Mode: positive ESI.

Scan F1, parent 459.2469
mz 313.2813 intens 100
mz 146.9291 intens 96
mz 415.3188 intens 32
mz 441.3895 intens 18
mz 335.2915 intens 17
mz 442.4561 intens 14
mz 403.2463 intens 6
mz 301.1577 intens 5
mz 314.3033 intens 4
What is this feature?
Ion formula probably C21H41NaO7P+. A better scan would help confirm this. Observed at 7.6 min.

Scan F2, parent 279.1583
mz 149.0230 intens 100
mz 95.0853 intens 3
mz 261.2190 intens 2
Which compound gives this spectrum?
[M+H]+ of C16H22O4; a weak lead is Dibutyl phthalate, CCCCOC(=O)c1ccccc1C(=O)OCCCC or something close to it. Class: Benzene and substituted derivatives. Estimated probability 0.52. Observed at 9.3 min.
Possible structures for C16H22O4 [M+H]+ (probability): Dibutyl phthalate, CCCCOC(=O)c1ccccc1C(=O)OCCCC: 0.52; Diisobutyl phthalate, CC(C)COC(=O)c1ccccc1C(=O)OCC(C)C: 0.07; MEHP, CCCCC(CC)COC(=O)c1ccccc1C(=O)O: 0.05; not listed: 0.36
Fragment ions: m/z 149.0230 C8H5O3+

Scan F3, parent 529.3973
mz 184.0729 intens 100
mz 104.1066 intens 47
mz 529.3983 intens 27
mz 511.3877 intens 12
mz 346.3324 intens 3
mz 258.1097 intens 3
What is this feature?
Losses from the precursor: H2O to 511.3877. Tentative formulas, best first: C32H53N2O4+, score 0.69. If right, neutral C32H52N2O4, [M+H]+. If C32H53N2O4+: peaks explained: 511.3877 C32H51N2O3+, 104.1066 C5H14NO+. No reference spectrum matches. Observed at 7.8 min.

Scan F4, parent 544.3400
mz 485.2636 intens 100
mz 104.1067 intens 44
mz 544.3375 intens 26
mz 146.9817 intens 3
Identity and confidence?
Likely the lipid LPC 20:4 (C28H50NO7P, [M+H]+). Estimated probability 0.87. Observed at 7.7 min.
Fragment ions: m/z 104.1067 C5H14NO+; m/z 485.2636 C25H42O7P+ loss of C3H9N; m/z 544.3375 precursor

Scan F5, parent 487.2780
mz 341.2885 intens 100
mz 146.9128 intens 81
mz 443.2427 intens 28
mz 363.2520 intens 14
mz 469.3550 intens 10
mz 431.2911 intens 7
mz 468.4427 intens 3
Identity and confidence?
Ion formula probably C23H45NaO7P+. A better scan would help confirm this. Observed at 9.1 min.

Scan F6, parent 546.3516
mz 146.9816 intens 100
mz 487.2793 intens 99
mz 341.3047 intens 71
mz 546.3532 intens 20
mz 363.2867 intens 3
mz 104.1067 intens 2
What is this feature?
Likely the lipid LPC 18:0 (C26H54NO7P, [M+Na]+). Estimated probability 0.74. Observed at 8.6 min.
Fragment ions: m/z 146.9816 C2H5NaO4P+; m/z 341.3047 C21H41O3+; m/z 487.2793 C23H45NaO7P+ loss of C3H9N; m/z 546.3532 precursor

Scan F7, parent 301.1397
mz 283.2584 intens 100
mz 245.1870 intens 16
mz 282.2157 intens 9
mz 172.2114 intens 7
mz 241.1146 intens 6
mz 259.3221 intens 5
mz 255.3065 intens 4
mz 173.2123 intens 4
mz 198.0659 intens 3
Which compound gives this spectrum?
Ion formula probably C16H22NaO4+. A better scan would help confirm this. Observed at 9.1 min.

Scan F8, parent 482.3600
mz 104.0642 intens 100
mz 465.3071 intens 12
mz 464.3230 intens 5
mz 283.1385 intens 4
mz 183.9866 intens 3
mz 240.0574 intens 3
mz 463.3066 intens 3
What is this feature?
Composition C24H53NO6P+; not identified further. A better scan would help confirm this. Some main peaks are unassigned, so the spectrum may be mixed. Observed at 8.1 min.

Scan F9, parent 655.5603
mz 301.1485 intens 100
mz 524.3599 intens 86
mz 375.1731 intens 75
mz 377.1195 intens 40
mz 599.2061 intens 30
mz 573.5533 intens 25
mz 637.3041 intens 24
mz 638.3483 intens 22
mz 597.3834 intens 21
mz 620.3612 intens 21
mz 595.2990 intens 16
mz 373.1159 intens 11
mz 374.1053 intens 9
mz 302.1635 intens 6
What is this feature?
Ion formula probably C38H75N2O6+. A better scan would help confirm this. Observed at 8.7 min.

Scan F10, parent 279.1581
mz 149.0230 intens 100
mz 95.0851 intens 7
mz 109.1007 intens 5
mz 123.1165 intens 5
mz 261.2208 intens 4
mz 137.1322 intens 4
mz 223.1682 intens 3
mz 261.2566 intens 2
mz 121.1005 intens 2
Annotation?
[M+H]+ of C16H22O4; a weak lead is Dibutyl phthalate, CCCCOC(=O)c1ccccc1C(=O)OCCCC or something close to it. Class: Benzene and substituted derivatives. Estimated probability 0.51. Observed at 8.2 min.
Possible structures for C16H22O4 [M+H]+ (probability): Dibutyl phthalate, CCCCOC(=O)c1ccccc1C(=O)OCCCC: 0.51; Diisobutyl phthalate, CC(C)COC(=O)c1ccccc1C(=O)OCC(C)C: 0.07; MEHP, CCCCC(CC)COC(=O)c1ccccc1C(=O)O: 0.05; not listed: 0.37
Fragment ions: m/z 95.0851 C7H11+; m/z 109.1007 C8H13+; m/z 123.1165 C9H15+; m/z 149.0230 C8H5O3+

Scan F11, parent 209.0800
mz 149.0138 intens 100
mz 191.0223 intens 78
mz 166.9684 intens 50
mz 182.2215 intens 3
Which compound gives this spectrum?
Ion formula probably C11H13O4+. Some main peaks are unassigned, so the spectrum may be mixed. Observed at 8.4 min.

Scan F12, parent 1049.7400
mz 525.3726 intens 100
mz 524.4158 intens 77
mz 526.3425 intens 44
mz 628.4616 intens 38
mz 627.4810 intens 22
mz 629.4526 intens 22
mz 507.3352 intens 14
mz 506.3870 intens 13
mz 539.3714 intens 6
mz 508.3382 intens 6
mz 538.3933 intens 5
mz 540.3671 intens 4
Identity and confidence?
Composition C52H109N2O14P2+; not identified further. The selected precursor is its M+2 isotope peak. Observed at 9.1 min.

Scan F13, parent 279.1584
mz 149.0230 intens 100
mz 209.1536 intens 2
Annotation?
[M+H]+ of C16H22O4; a weak lead is Dibutyl phthalate, CCCCOC(=O)c1ccccc1C(=O)OCCCC or something close to it. Class: Benzene and substituted derivatives. Estimated probability 0.52. Observed at 9.7 min.
Possible structures for C16H22O4 [M+H]+ (probability): Dibutyl phthalate, CCCCOC(=O)c1ccccc1C(=O)OCCCC: 0.52; Diisobutyl phthalate, CC(C)COC(=O)c1ccccc1C(=O)OCC(C)C: 0.07; MEHP, CCCCC(CC)COC(=O)c1ccccc1C(=O)O: 0.05; not listed: 0.36
Fragment ions: m/z 149.0230 C8H5O3+

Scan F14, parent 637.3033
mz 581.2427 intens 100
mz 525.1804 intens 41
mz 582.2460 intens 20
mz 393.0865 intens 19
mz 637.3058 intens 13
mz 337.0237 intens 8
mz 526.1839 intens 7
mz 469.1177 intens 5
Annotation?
Ion formula probably C33H51O8P2+. Estimated probability 0.58. Observed at 7.8 min.
Possible structures for C33H50O8P2 [M+H]+ (probability): CC(C)(C)c1ccc(OP2(=O)OCC3(CO2)COP(=O)(Oc2ccc(C(C)(C)C)cc2C(C)(C)C)OC3)c(C(C)(C)C)c1: 0.47; not listed: 0.53
Fragment ions: m/z 337.0237 C11H15O8P2+; m/z 393.0865 C15H23O8P2+; m/z 469.1177 C21H27O8P2+; m/z 525.1804 C25H35O8P2+; m/z 581.2427 C29H43O8P2+ loss of C4H8; m/z 637.3058 precursor

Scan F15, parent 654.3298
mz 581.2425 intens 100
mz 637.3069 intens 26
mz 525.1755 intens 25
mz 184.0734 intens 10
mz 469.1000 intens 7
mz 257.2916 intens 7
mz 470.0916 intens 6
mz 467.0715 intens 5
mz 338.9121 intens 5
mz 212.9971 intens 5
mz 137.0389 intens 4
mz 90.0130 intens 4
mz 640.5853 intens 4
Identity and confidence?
Ion formula probably C33H54NO8P2+. Estimated probability 0.58. Observed at 7.9 min.
Possible structures for C33H50O8P2 [M+NH4]+ (probability): CC(C)(C)c1ccc(OP2(=O)OCC3(CO2)COP(=O)(Oc2ccc(C(C)(C)C)cc2C(C)(C)C)OC3)c(C(C)(C)C)c1: 0.33; not listed: 0.67
Fragment ions: m/z 184.0734 C5H15NO4P+; m/z 581.2425 C29H43O8P2+ loss of C4H11N; m/z 637.3069 C33H51O8P2+ loss of NH3

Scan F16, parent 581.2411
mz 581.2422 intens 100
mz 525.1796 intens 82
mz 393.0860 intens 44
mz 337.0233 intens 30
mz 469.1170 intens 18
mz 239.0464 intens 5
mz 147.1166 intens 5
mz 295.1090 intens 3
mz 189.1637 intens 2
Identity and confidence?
Losses from the precursor: C4H8 to 525.1796. Small ions: 147.1166 C11H15+. Tentative formulas, best first: C29H43O8P2+, score 0.20. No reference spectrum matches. Observed at 7.8 min.

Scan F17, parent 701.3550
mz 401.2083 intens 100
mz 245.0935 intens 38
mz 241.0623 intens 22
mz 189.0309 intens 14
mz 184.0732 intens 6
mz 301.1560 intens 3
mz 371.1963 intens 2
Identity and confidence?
Ion formula probably C35H59O10P2+. Estimated probability 0.75. Observed at 8.6 min.
Fragment ions: m/z 189.0309 C7H10O4P+; m/z 241.0623 C11H14O4P+; m/z 245.0935 C11H18O4P+; m/z 401.2083 C20H34O6P+

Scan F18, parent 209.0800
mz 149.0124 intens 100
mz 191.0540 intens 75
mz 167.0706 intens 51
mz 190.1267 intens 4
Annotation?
Ion formula probably C11H13O4+. Some main peaks are unassigned, so the spectrum may be mixed. Observed at 8.8 min.

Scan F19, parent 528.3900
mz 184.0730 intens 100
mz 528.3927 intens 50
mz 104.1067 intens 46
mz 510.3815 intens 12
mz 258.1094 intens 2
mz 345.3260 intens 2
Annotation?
Losses from the precursor: H2O to 510.3815. Small ions: 104.1067 C5H14NO+. Tentative formulas, best first: C28H55N3O4P+, score 0.09. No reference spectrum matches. Observed at 7.6 min.

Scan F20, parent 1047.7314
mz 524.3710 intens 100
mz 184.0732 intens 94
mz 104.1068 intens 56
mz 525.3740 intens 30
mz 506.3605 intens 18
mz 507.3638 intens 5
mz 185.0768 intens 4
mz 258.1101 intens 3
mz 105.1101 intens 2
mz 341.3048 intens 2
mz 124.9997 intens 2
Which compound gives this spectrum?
Composition C52H109N2O14P2+; not identified further. Class: Glycerophospholipids. Estimated probability 0.99. Observed at 9.0 min.
Fragment ions: m/z 104.1068 C5H14NO+; m/z 184.0732 C5H15NO4P+

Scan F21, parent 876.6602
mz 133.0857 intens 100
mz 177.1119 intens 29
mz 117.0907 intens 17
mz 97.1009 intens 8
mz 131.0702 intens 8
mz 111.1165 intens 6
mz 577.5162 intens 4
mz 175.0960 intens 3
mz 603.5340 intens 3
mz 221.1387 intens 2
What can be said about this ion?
C44H94NO15+; most likely C44H90O15 as [M+NH4]+. No structure assigned. Class: Organooxygen compounds. Estimated probability 0.84. Observed at 9.4 min.
Possible structures for C44H90O15 [M+NH4]+ (probability): CCCCCCCCCCCCCCCCOCCOCCOCCOCCOCCOCCOCCOCCOCCOCCOCCOCCOCCOCCO: 0.48; not listed: 0.52
Fragment ions: m/z 97.1009 C7H13+; m/z 111.1165 C8H15+; m/z 117.0907 C6H13O2+; m/z 131.0702 C6H11O3+; m/z 133.0857 C6H13O3+; m/z 177.1119 C8H17O4+

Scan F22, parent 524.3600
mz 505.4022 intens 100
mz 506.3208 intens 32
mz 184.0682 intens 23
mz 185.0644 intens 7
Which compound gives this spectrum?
Composition C26H53NO7P+; not identified further. The selected precursor is its M+2 isotope peak. Observed at 7.7 min.

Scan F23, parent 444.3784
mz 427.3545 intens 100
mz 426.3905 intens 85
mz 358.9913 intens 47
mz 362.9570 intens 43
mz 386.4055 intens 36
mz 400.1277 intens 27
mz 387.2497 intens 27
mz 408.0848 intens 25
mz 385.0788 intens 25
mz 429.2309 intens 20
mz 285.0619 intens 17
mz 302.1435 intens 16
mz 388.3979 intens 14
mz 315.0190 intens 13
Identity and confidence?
Likely siloxane background ion. A better scan would help confirm this. Estimated probability 0.93. Observed at 9.7 min.

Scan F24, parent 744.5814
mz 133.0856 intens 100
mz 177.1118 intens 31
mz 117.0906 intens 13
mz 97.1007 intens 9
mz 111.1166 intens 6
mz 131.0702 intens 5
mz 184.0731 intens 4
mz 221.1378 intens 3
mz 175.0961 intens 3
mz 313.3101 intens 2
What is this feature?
[M+NH4]+ of C38H78O12; a weak lead is CCCCCCCCCCCCCCCCOCCOCCOCCOCCOCCOCCOCCOCCOCCOCCOCCO or something close to it. Class: Organooxygen compounds. Estimated probability 0.62. Observed at 9.8 min.
Possible structures for C38H78O12 [M+NH4]+ (probability): CCCCCCCCCCCCCCCCOCCOCCOCCOCCOCCOCCOCCOCCOCCOCCOCCO: 0.62; not listed: 0.38
Fragment ions: m/z 97.1007 C7H13+; m/z 111.1166 C8H15+; m/z 117.0906 C6H13O2+; m/z 131.0702 C6H11O3+; m/z 133.0856 C6H13O3+; m/z 177.1118 C8H17O4+

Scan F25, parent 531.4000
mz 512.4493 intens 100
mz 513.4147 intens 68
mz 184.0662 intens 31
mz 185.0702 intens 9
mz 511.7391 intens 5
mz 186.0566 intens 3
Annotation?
Ion formula probably C33H55O5+. A better scan would help confirm this. Some main peaks are unassigned, so the spectrum may be mixed. Observed at 7.7 min.

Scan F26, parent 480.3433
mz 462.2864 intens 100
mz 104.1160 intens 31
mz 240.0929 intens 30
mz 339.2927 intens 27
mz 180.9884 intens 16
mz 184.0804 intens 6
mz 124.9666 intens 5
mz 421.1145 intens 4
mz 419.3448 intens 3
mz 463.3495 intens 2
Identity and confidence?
Ion formula probably C24H51NO6P+. A better scan would help confirm this. Observed at 8.1 min.

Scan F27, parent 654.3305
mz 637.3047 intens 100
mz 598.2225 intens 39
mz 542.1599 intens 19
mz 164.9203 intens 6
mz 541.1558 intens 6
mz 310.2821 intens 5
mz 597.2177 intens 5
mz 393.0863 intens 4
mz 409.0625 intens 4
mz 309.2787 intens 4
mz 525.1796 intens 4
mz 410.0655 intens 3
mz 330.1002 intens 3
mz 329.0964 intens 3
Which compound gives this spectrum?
Ion formula probably C33H54NO8P2+. This spectrum alone may not be enough to confirm it. Estimated probability 0.53. Observed at 9.5 min.
Possible structures for C33H50O8P2 [M+NH4]+ (probability): CC(C)(C)c1ccc(OP2(=O)OCC3(CO2)COP(=O)(Oc2ccc(C(C)(C)C)cc2C(C)(C)C)OC3)c(C(C)(C)C)c1: 0.25; not listed: 0.75
Fragment ions: m/z 393.0863 C15H23O8P2+; m/z 637.3047 C33H51O8P2+ loss of NH3

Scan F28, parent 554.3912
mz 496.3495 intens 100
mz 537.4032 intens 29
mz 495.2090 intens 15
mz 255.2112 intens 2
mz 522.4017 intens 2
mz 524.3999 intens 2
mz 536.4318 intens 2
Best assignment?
Ion formula probably C26H57N3O7P+. A better scan would help confirm this. Estimated probability 0.71. Observed at 7.6 min.
Fragment ions: m/z 496.3495 C23H51N3O6P+ loss of C3H6O

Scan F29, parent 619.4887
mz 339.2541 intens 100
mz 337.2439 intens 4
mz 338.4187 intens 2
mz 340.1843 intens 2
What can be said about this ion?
Ion formula probably C36H68NaO6+. A better scan would help confirm this. Observed at 8.6 min.

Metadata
Acquired on: LTQ Velos ETD
This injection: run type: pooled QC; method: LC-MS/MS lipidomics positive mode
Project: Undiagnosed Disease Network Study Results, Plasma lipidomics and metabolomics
